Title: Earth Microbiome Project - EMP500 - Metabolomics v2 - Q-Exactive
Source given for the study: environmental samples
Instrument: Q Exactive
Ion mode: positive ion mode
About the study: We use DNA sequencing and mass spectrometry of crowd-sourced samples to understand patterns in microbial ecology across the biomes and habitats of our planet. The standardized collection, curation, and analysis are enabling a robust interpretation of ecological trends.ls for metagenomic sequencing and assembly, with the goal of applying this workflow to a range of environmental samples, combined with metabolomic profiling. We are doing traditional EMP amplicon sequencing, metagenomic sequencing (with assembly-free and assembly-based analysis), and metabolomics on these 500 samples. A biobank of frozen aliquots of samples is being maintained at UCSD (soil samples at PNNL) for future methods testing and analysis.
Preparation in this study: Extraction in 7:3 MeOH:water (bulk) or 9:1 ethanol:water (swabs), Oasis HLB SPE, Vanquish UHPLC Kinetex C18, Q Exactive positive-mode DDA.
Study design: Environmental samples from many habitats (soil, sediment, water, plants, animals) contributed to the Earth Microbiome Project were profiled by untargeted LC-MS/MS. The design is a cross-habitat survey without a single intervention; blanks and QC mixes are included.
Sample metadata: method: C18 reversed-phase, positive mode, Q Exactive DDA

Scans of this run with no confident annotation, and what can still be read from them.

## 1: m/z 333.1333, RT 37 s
123.044 (100, C7H7O2+), 297.112 (30, C18H17O4+ (2 H2O lost)), 149.060 (20, C9H9O2+), 161.059 (17, C10H9O2+), 137.060 (15, C8H9O2+), 175.075 (14, C11H11O2+), 187.075 (11, C12H11O2+), 279.102 (9, C18H15O3+ (3 H2O lost)), 70.065 (8), 205.085 (5, C12H13O3+), 174.068 (4), 129.102 (4), 201.227 (3), 285.113 (3), 177.055 (3), 84.081 (3), 153.999 (3), 173.059 (3)
C18H21O6+; most likely C18H20O6 as [M+H]+. No structure assigned.
Candidates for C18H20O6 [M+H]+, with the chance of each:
- OCC1C(Cc2ccc(O)c(O)c2)COC1c1ccc(O)c(O)c1 (in silico), p=0.09
- OCC(=Cc1ccc(O)c(O)c1)C(CO)Cc1ccc(O)c(O)c1, p=0.06
- none of these, p=0.85

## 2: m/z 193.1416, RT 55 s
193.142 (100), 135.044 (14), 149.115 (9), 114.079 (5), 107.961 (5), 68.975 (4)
Ion formula probably C12H18NO+. What was isolated is the M+1 isotope of that ion.

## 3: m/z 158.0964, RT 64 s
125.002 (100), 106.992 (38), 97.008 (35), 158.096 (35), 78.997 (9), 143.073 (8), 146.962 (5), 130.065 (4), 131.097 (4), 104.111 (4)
The ion is C11H12N+. May be an in-source fragment. Much of the strong signal is not assigned to this ion.

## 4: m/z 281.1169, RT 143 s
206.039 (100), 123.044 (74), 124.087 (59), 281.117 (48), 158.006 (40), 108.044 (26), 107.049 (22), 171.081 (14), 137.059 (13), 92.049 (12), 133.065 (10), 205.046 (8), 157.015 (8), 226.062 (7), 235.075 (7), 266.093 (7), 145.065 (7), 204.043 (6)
Ion formula probably C18H17O3+. This ion alone may not settle the call.

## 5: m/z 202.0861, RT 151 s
160.076 (100, C10H10NO+ (C2H2O lost)), 202.086 (20, C12H12NO2+ (precursor)), 170.060 (11, C11H8NO+ (CH4O lost)), 143.073 (4), 121.839 (3), 86.111 (2)
Ion formula probably C12H12NO2+.

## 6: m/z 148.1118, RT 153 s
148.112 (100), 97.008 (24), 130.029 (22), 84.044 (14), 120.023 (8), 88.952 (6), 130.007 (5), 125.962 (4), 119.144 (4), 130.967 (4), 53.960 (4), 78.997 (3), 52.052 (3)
Ion formula probably C10H14N+. A better scan would help confirm this.

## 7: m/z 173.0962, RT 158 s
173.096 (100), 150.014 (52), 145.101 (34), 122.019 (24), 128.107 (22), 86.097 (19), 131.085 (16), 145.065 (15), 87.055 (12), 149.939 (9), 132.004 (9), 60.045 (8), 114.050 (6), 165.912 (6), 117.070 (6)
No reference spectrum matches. No confident formula. Losses from the precursor: C2H4 to 145.065, C2H2O to 131.085. Small ions: 131.085 C10H11+, 117.070 C9H9+.

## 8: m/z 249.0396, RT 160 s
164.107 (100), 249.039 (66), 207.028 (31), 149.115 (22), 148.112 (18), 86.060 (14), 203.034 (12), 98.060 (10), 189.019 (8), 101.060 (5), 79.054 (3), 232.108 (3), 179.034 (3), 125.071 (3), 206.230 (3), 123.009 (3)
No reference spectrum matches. No confident formula. Losses from the precursor: C2H2O to 207.028, CH2O2 to 203.034. Small ions: 98.060 C5H8NO+, 86.060 C4H8NO+.

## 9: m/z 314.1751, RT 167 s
314.175 (100, C19H24NO3+ (precursor)), 107.049 (29, C7H7O+), 58.066 (15, C3H8N+), 269.116 (12), 136.076 (11, C8H10NO+), 84.081 (8, C5H10N+), 86.097 (8, C5H12N+), 137.060 (8, C8H9O2+), 296.093 (6), 143.049 (6, C10H7O+), 175.075 (6, C11H11O2+), 121.065 (6, C8H9O+), 70.065 (5, C4H8N+), 75.930 (4), 91.054 (4, C7H7+)
[M]+ of C19H24NO3; probably Lotusine, COc1cc2c(cc1O)CC[N+](C)(C)C2Cc1ccc(O)cc1 or a near isomer. Class: Isoquinolines and derivatives.
Candidates, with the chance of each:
- Lotusine, COc1cc2c(cc1O)CC[N+](C)(C)C2Cc1ccc(O)cc1 as [M]+, p=0.25
- Magnocurarine, COc1cc2c(cc1O)C(Cc1ccc([O-])cc1)[N+](C)(C)CC2 as [M]+, p=0.12
- Oblongine, COc1ccc2c(c1O)C(Cc1ccc(O)cc1)[N+](C)(C)CC2 as [M]+, p=0.08
- none of these, p=0.55

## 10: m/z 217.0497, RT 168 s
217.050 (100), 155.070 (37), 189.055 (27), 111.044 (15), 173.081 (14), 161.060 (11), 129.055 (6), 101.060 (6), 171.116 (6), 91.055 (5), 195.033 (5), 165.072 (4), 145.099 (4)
Ion formula probably C12H9O4+.

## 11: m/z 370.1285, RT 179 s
310.108 (100, C18H16NO4+ (C2H4O2 lost)), 370.128 (61, C20H20NO6+ (precursor)), 164.070 (43, C9H10NO2+), 177.817 (7), 86.086 (6), 177.136 (6), 116.988 (6), 77.917 (6), 143.119 (6)
Ion formula probably C20H20NO6+.

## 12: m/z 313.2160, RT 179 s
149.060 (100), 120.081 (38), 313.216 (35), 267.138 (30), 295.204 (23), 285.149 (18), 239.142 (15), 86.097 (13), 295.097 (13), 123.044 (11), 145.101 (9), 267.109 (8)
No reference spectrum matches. No confident formula. Small ions: 123.044 C7H7O2+, 120.081 C8H10N+, 86.097 C5H12N+. Possible markers: 120.081 (phenylalanine immonium).

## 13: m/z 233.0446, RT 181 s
233.044 (100, C12H9O5+ (precursor)), 191.034 (45, C10H7O4+ (C2H2O lost)), 207.005 (17), 197.999 (15), 163.039 (8, C9H7O3+ (C3H2O2 lost)), 177.054 (7, C10H9O3+ (C2O2 lost)), 174.997 (3), 188.993 (3), 67.055 (2), 216.010 (2), 187.148 (2), 105.070 (2), 146.991 (2), 74.060 (2)
Ion formula probably C12H9O5+.
Candidates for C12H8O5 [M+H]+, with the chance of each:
- (3-formyl-4-oxochromen-6-yl) acetate, CC(=O)Oc1ccc2occ(C=O)c(=O)c2c1, p=0.10
- 3-formyl-4-oxo-4H-chromen-7-yl acetate, CC(=O)Oc1ccc2c(=O)c(C=O)coc2c1, p=0.09
- 6-acetyl-7-hydroxy-2-oxochromene-4-carbaldehyde, CC(=O)c1cc2c(C=O)cc(=O)oc2cc1O, p=0.08
- none of these, p=0.73

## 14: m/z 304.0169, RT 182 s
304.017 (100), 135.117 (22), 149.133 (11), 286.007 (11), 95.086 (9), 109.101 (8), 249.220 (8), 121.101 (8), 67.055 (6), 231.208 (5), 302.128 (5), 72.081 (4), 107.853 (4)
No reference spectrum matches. No confident formula. Losses from the precursor: H2O to 286.007. Small ions: 95.086 C7H11+, 72.081 C4H10N+, 67.055 C5H7+.

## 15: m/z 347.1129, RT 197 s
153.018 (100, C7H5O4+), 137.023 (85, C7H5O3+), 123.044 (76, C7H7O2+), 237.076 (61, C12H13O5+), 221.080 (51, C12H13O4+), 175.075 (42, C11H11O2+), 223.043 (37), 329.086 (31), 188.083 (30, C12H12O2+•), 207.047 (28), 137.059 (24, C8H9O2+), 288.122 (19), 297.114 (16), 139.039 (15, C7H7O3+), 243.087 (15), 296.102 (12), 314.060 (11), 187.076 (9, C12H11O2+)
Ion formula probably C18H19O7+.

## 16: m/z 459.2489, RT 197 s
130.123 (100, C7H16NO+), 232.070 (38), 295.201 (32, C16H27N2O3+), 459.246 (27, C25H35N2O6+ (precursor)), 220.133 (21, C13H18NO2+), 441.238 (20, C25H33N2O5+ (H2O lost)), 149.060 (14, C9H9O2+), 123.044 (9, C7H7O2+), 72.081 (8, C4H10N+), 84.081 (8, C5H10N+), 294.171 (7, C16H24NO4+), 121.065 (6, C8H9O+), 277.192 (6), 112.112 (6, C7H14N+), 86.097 (5, C5H12N+), 311.199 (5), 231.062 (4, C8H11N2O6+)
Ion formula probably C25H35N2O6+.

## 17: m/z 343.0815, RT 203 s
343.081 (100, C18H15O7+ (precursor)), 179.034 (30, C9H7O4+), 147.044 (28, C9H7O2+), 148.052 (18, C9H8O2+•), 313.070 (8, C17H13O6+ (CH2O lost)), 177.018 (8, C9H5O4+), 325.071 (7, C18H13O6+ (H2O lost)), 149.024 (6, C8H5O3+), 151.039 (5, C8H7O3+), 119.049 (5, C8H7O+), 137.060 (5, C8H9O2+), 123.044 (4, C7H7O2+), 149.059 (4, C9H9O2+), 178.026 (3, C9H6O4+•), 165.055 (3, C9H9O3+), 163.039 (2, C9H7O3+), 133.028 (2, C8H5O2+), 91.054 (2, C7H7+)
Tentatively O=c1ccc2cc3c(cc2o1)OC(CO)C(c1ccc(O)c(O)c1)O3 or a related isomer (C18H14O7, [M+H]+).
Candidates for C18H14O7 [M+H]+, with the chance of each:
- O=c1ccc2cc3c(cc2o1)OC(CO)C(c1ccc(O)c(O)c1)O3, p=0.21
- O=c1ccc2cc3c(cc2o1)OC(c1ccc(O)c(O)c1)C(CO)O3, p=0.15
- O=c1ccc2cc3c(cc2o1)OCC(C(O)c1ccc(O)c(O)c1)O3, p=0.09
- none of these, p=0.55

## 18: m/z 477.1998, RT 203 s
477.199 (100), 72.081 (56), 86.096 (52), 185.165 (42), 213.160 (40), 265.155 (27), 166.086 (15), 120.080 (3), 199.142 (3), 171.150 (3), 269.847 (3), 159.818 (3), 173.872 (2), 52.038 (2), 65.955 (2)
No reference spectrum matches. Candidate ion formulas, none certain: C25H30N2NaO6+, score 0.20. Small ions: 171.150 C9H19N2O+, 120.080 C8H10N+, 86.096 C5H12N+, 72.081 C4H10N+. Possible markers: 86.096 (leucine or isoleucine immonium).

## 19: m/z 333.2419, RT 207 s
333.243 (100, C21H33O3+ (precursor)), 135.117 (47), 315.232 (38, C21H31O2+ (H2O lost)), 107.085 (30, C8H11+), 147.117 (26), 297.221 (25, C21H29O+ (2 H2O lost)), 175.112 (24, C12H15O+), 109.101 (20, C8H13+), 159.116 (20, C12H15+), 95.086 (18, C7H11+), 81.070 (17, C6H9+), 93.070 (14, C7H9+), 255.210 (14, C19H27+ (C2H6O3 lost)), 279.210 (14, C21H27+ (3 H2O lost)), 121.101 (13), 253.194 (13, C19H25+ (C2H8O3 lost)), 167.107 (12, C10H15O2+), 145.101 (11)
Tentatively Alfaxalone, CC(=O)C1CCC2C3CCC4CC(O)CCC4(C)C3C(=O)CC12C (C21H32O3, [M+H]+). Class: Steroids and steroid derivatives.
Candidates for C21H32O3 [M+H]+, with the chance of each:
- Alfaxalone, CC(=O)C1CCC2C3CCC4CC(O)CCC4(C)C3C(=O)CC12C, p=0.53
- CC12CCC(O)CC1CCC1C2=CCC2(C)C(C(=O)CO)CCC12, p=0.15
- CC(=O)C12OC1CC1C3CCC4CC(O)CCC4(C)C3CCC12C, p=0.04
- CC12CC3OC3CC1CCC1C2CCC2(C)C(C(=O)CO)CCC12, p=0.03
- none of these, p=0.25

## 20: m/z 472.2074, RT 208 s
472.207 (100, C24H30N3O7+ (precursor)), 110.071 (29, C5H8N3+), 426.200 (16), 81.070 (16, C6H9+), 156.076 (12, C6H10N3O2+), 408.191 (10, C23H26N3O4+ (CH2O2 + H2O lost)), 95.060 (5, C5H7N2+), 67.054 (5, C5H7+), 107.085 (5, C8H11+), 409.179 (4), 363.169 (4, C19H25NO6+•), 167.033 (4, C8H7O4+), 121.065 (4, C8H9O+), 454.194 (3), 86.096 (3, C5H12N+), 79.054 (3, C6H7+), 237.768 (2), 282.065 (2)
C24H30N3O7+; most likely C24H29N3O7 as [M+H]+. No structure assigned.
Candidates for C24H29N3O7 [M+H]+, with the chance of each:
- O=C(O)CCC1C(O)CC2Cc3c(cccc3OCC(=O)NC(Cc3cnc[nH]3)C(=O)O)CC21 (in silico), p=0.11
- none of these, p=0.89

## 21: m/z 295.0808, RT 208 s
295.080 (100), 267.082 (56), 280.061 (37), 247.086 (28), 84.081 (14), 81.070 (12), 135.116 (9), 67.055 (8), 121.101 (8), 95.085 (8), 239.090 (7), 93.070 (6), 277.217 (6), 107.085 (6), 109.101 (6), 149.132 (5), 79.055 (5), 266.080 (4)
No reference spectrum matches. No confident formula. Small ions: 109.101 C8H13+, 107.085 C8H11+, 95.085 C7H11+, 93.070 C7H9+, 84.081 C5H10N+, 81.070 C6H9+, 79.055 C6H7+, 67.055 C5H7+. Possible markers: 84.081 (lysine or pipecolate immonium).

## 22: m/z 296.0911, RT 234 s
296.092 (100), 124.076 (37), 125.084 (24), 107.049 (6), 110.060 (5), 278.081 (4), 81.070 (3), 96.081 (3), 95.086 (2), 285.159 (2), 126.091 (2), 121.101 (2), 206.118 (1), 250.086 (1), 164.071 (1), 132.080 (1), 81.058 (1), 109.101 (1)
The ion is C17H14NO4+.

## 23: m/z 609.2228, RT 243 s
294.052 (100, C17H10O5+•), 121.065 (70, C8H9O+), 337.070 (67, C19H13O6+), 474.154 (40, C27H24NO7+), 175.039 (40, C10H7O3+), 311.091 (36, C18H15O5+), 201.055 (29, C12H9O3+), 177.055 (29, C10H9O3+), 145.065 (17, C10H9O+), 164.070 (15, C9H10NO2+), 123.044 (14, C7H7O2+), 161.060 (14, C10H9O2+), 138.091 (14, C8H12NO+), 147.044 (12, C9H7O2+), 136.076 (11, C8H10NO+), 74.060 (8, C3H8NO+), 184.183 (8), 119.049 (8, C8H7O+)
Ion formula probably C35H33N2O8+.

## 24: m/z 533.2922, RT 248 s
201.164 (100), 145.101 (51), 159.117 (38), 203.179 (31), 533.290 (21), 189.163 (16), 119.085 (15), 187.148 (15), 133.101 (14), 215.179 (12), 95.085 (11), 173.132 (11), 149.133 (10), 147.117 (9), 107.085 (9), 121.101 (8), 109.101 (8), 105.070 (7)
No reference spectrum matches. Candidate ion formulas, none certain: C30H45O6S+, score 0.64; C24H46NaO11+, score 0.13. Assuming C30H45O6S+: fragments: 215.179 C16H23+, 203.179 C15H23+, 201.164 C15H21+, 189.163 C14H21+, 187.148 C14H19+, 173.132 C13H17+, 159.117 C12H15+, 149.133 C11H17+, 119.085 C9H11+, 109.101 C8H13+, 107.085 C8H11+, 105.070 C8H9+, 95.085 C7H11+.

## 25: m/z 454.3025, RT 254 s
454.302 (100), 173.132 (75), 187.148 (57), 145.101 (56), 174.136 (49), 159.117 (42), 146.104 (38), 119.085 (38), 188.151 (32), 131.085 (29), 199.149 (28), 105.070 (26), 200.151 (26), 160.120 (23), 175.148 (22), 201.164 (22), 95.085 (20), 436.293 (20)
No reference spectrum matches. No confident formula. Losses from the precursor: H2O to 436.293. Small ions: 173.132 C13H17+, 159.117 C12H15+, 131.085 C10H11+, 119.085 C9H11+, 105.070 C8H9+, 95.085 C7H11+.
